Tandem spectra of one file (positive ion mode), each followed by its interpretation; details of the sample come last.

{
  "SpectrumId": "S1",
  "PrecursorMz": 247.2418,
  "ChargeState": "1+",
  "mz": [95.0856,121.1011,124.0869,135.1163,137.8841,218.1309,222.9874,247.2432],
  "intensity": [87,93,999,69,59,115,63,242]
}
Ion formula C18H31+; adduct and structure open. A better scan would help confirm this. Much of the strong signal is not assigned to this ion. tR 467 s.

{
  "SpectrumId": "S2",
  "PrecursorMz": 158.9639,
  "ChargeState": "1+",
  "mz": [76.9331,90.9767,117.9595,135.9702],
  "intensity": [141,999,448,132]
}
Likely inorganic or metal-containing ion. tR 470 s.

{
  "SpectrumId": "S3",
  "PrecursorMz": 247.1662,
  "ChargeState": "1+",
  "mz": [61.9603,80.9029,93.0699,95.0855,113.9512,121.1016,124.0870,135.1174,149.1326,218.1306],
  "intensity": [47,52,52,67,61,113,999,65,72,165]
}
Tentative composition C12H19N6+. tR 471 s.
Fragment ions: 93.0699 = C7H9+ loss of C5H10N6; 95.0855 = C7H11+ loss of C5H8N6; 124.0870 = C6H10N3+ loss of C6H9N3

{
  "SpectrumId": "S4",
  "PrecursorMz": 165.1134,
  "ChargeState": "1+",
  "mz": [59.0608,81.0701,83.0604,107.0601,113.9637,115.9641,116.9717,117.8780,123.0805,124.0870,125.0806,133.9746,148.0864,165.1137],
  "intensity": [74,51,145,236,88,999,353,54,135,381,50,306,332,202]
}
Tentative composition C8H13N4+. tR 475 s.

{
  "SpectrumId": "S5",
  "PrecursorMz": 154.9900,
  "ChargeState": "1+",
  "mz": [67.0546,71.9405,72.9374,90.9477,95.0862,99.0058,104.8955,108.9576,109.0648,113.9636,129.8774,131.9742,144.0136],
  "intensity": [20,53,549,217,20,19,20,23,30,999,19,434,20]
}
Likely inorganic or metal-containing ion. tR 491 s.

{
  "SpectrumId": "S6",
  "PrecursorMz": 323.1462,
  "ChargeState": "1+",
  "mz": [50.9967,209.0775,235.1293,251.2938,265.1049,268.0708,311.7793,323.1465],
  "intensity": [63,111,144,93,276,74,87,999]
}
Tentative composition C15H24NaO6+. tR 491 s.

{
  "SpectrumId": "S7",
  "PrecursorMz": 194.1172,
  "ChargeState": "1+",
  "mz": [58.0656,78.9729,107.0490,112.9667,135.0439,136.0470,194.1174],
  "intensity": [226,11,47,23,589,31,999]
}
[M]+ of C11H16NO2; best candidate, uncertain: (4-carboxyphenyl)methyl-trimethylazanium, C[N+](C)(C)Cc1ccc(C(=O)O)cc1. tR 492 s.
Ranked candidates for C11H16NO2 [M]+: (4-carboxyphenyl)methyl-trimethylazanium, C[N+](C)(C)Cc1ccc(C(=O)O)cc1 (58%); (3-carboxyphenyl)methyl-trimethylazanium, C[N+](C)(C)Cc1cccc(C(=O)O)c1 (6%); something else (36%)
Fragment ions: 58.0656 = C3H8N+ loss of C8H8O2; 107.0490 = C7H7O+ loss of C4H9NO; 135.0439 = C8H7O2+ loss of C3H9N; 194.1174 = C11H16NO2+ precursor

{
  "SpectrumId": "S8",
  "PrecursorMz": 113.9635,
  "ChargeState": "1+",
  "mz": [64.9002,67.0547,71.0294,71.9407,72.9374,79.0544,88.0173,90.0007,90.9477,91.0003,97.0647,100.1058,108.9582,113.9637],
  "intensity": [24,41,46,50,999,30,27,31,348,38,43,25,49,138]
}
Probably not a sample metabolite as such: iron adduct ion, FeC2H4NO+. tR 497 s.

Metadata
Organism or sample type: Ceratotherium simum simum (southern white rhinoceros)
Acquired on: Q Exactive
Study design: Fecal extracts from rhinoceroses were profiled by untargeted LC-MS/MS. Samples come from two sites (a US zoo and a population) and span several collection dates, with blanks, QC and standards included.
Health: healthy
Sex: female
Method: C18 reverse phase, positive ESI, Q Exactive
Latitude and longitude as deposited: 32.88 N, 117.23 W
Setting: zoo
Extract: methanol-water (1:1)
Material: feces
Study: SD Zoo - Rhino fecal samples 2019
